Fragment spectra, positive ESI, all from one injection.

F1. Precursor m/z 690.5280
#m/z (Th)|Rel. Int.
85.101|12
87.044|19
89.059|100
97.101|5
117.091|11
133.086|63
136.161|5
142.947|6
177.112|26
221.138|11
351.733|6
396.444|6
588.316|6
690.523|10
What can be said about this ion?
Fragments with one fitting formula: 117.091 C6H13O2+, 89.059 C4H9O2+, 87.044 C4H7O2+, 85.101 C6H13+. Possible markers: 89.059 (polyethylene glycol unit). No confident formula. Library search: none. The spectrum may be mixed. Retention time: 0.9 min. Collision energy 35.

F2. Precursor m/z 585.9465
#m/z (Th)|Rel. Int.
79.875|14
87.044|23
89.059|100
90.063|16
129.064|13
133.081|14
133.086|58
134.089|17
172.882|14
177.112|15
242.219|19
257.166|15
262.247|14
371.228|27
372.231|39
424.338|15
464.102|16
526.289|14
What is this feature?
Fragments with one fitting formula: 89.059 C4H9O2+, 87.044 C4H7O2+. Possible markers: 89.059 (polyethylene glycol unit). No confident formula. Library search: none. The spectrum may be mixed. Retention time: 0.9 min. Collision energy 35.

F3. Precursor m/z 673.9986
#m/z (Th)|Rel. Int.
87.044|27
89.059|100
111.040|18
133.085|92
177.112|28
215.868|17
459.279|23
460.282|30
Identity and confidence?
Fragments with one fitting formula: 89.059 C4H9O2+, 87.044 C4H7O2+. Possible markers: 89.059 (polyethylene glycol unit). No confident formula. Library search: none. The spectrum may be mixed. Retention time: 0.9 min. Collision energy 35.

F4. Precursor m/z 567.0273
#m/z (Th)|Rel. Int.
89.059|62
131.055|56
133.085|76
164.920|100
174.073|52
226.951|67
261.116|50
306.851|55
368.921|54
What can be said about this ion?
Likely inorganic or metal-containing ion. This scan alone may not settle the call. Retention time: 0.9 min. Collision energy 35.

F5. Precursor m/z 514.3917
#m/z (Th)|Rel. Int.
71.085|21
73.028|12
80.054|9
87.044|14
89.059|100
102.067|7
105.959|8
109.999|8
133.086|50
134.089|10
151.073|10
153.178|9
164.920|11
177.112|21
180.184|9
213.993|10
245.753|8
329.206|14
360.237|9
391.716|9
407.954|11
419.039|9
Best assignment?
Best ion formula, uncertain: C25H56NO9+. This scan alone may not settle the call. Retention time: 0.9 min. Collision energy 35.
Structure candidates for C25H52O9 [M+NH4]+, most likely first: CCCCCCCCCOCCOCCOCCOCCOCCOCCOCCOCCO (30%); not listed (70%)

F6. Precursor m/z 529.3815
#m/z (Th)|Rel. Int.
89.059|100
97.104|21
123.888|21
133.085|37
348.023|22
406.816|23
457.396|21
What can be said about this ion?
Fragments with one fitting formula: 89.059 C4H9O2+. Possible markers: 89.059 (polyethylene glycol unit). No confident formula. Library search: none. The spectrum may be mixed. Retention time: 0.9 min. Collision energy 35.

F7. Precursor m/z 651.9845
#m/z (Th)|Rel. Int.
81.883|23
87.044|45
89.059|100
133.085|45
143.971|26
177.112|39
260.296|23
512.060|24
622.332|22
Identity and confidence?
Fragments with one fitting formula: 89.059 C4H9O2+, 87.044 C4H7O2+. Possible markers: 89.059 (polyethylene glycol unit). No confident formula. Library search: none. The spectrum may be mixed. Retention time: 0.9 min. Collision energy 35.

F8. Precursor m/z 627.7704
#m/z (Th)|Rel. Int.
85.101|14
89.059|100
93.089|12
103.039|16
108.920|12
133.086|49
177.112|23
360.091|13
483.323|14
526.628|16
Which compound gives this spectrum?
Fragments with one fitting formula: 103.039 C4H7O3+, 89.059 C4H9O2+, 85.101 C6H13+. Possible markers: 89.059 (polyethylene glycol unit). No confident formula. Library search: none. Retention time: 0.9 min. Collision energy 35.

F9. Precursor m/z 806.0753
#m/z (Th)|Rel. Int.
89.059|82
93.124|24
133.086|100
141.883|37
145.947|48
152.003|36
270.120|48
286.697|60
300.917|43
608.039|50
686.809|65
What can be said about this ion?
Fragments with one fitting formula: 89.059 C4H9O2+. Possible markers: 89.059 (polyethylene glycol unit). No confident formula. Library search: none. Retention time: 0.9 min. Collision energy 35.

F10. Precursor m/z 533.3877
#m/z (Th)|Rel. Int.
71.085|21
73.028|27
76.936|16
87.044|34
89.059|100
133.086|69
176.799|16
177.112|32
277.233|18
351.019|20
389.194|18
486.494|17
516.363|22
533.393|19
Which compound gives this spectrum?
Fragments with one fitting formula: 89.059 C4H9O2+, 87.044 C4H7O2+, 73.028 C3H5O2+, 71.085 C5H11+. Possible markers: 89.059 (polyethylene glycol unit). No confident formula. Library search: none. The spectrum may be mixed. Retention time: 0.9 min. Collision energy 35.

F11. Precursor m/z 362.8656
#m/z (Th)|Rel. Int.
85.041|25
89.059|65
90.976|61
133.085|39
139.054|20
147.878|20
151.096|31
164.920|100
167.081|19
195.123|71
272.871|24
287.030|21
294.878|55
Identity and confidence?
Likely inorganic or metal-containing ion. The spectrum may be mixed. Retention time: 0.9 min. Collision energy 35.

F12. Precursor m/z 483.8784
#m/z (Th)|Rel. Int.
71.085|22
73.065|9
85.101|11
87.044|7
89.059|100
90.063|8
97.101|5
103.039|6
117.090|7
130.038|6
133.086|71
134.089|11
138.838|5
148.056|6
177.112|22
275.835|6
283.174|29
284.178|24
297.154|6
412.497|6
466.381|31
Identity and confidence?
Fragments with one fitting formula: 89.059 C4H9O2+, 87.044 C4H7O2+, 85.101 C6H13+, 73.065 C4H9O+, 71.085 C5H11+. Possible markers: 89.059 (polyethylene glycol unit). No confident formula. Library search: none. The spectrum may be mixed. Retention time: 1.0 min. Collision energy 35.

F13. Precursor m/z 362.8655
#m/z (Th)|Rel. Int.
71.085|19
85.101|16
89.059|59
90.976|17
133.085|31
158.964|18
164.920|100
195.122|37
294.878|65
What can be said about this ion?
Likely inorganic or metal-containing ion. The spectrum may be mixed. Retention time: 1.0 min. Collision energy 35.

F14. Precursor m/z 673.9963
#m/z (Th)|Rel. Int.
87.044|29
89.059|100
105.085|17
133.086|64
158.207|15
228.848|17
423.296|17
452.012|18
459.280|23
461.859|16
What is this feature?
Fragments with one fitting formula: 89.059 C4H9O2+, 87.044 C4H7O2+. Possible markers: 89.059 (polyethylene glycol unit). Formula candidates: C14H23NNaO24P2+ 0.13. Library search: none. The spectrum may be mixed. Retention time: 1.0 min. Collision energy 35.

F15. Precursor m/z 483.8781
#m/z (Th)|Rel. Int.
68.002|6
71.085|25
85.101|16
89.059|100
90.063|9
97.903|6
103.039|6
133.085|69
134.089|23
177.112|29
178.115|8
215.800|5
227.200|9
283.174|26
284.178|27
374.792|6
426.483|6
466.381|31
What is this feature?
Fragments with one fitting formula: 103.039 C4H7O3+, 89.059 C4H9O2+, 85.101 C6H13+, 71.085 C5H11+. Possible markers: 89.059 (polyethylene glycol unit). No confident formula. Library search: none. The spectrum may be mixed. Retention time: 1.0 min. Collision energy 35.

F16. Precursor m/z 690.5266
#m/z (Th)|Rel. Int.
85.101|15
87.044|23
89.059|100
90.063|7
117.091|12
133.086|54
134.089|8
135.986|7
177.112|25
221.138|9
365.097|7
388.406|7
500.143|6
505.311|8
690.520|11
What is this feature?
Fragments with one fitting formula: 117.091 C6H13O2+, 89.059 C4H9O2+, 87.044 C4H7O2+, 85.101 C6H13+. Possible markers: 89.059 (polyethylene glycol unit). No confident formula. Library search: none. The spectrum may be mixed. Retention time: 1.0 min. Collision energy 35.

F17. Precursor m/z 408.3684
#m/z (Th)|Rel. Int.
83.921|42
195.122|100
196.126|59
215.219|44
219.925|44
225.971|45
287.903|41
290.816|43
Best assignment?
Best ion formula, uncertain: C22H50NO5+. This scan alone may not settle the call. Much of the strong signal is not assigned to this ion. Retention time: 1.0 min. Collision energy 35.

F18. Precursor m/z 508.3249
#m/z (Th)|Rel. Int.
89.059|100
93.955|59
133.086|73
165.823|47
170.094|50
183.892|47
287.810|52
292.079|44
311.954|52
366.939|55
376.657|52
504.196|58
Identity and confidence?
Best ion formula, uncertain: C28H46NO7+. This scan alone may not settle the call. Much of the strong signal is not assigned to this ion. Retention time: 1.0 min. Collision energy 35.

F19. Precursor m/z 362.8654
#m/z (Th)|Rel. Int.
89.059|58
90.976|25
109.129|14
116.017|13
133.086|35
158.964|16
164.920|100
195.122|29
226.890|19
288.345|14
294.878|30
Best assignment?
Likely inorganic or metal-containing ion. The spectrum may be mixed. Retention time: 1.0 min. Collision energy 35.

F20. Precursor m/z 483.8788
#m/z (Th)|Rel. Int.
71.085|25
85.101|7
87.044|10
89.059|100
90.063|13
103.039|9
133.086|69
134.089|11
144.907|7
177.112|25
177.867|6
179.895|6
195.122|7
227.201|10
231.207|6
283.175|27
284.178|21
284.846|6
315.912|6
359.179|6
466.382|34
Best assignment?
Fragments with one fitting formula: 103.039 C4H7O3+, 89.059 C4H9O2+, 87.044 C4H7O2+, 85.101 C6H13+, 71.085 C5H11+. Possible markers: 89.059 (polyethylene glycol unit). No confident formula. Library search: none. The spectrum may be mixed. Retention time: 1.1 min. Collision energy 35.

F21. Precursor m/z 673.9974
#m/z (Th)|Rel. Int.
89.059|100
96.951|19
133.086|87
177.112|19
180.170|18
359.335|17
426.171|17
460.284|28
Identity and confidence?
Fragments with one fitting formula: 89.059 C4H9O2+. Possible markers: 89.059 (polyethylene glycol unit). No confident formula. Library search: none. The spectrum may be mixed. Retention time: 1.1 min. Collision energy 35.

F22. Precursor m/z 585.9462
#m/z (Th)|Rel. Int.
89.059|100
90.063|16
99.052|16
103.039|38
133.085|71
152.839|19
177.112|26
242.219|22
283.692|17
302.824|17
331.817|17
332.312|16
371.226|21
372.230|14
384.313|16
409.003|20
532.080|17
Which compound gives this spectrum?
Fragments with one fitting formula: 103.039 C4H7O3+, 89.059 C4H9O2+. Possible markers: 89.059 (polyethylene glycol unit). No confident formula. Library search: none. Retention time: 1.1 min. Collision energy 35.

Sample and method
Source: Homo sapiens
Instrument: Obitrap ID-X Tribrid
Study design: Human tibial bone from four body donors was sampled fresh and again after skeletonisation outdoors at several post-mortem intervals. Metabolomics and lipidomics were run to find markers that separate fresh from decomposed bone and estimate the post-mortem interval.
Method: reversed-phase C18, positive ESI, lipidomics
Decomposition stage: Fresh
Clinical group: deceased body donor
Time: 2-10 days (fresh, pre-placement)
Material: tibial bone
Dataset: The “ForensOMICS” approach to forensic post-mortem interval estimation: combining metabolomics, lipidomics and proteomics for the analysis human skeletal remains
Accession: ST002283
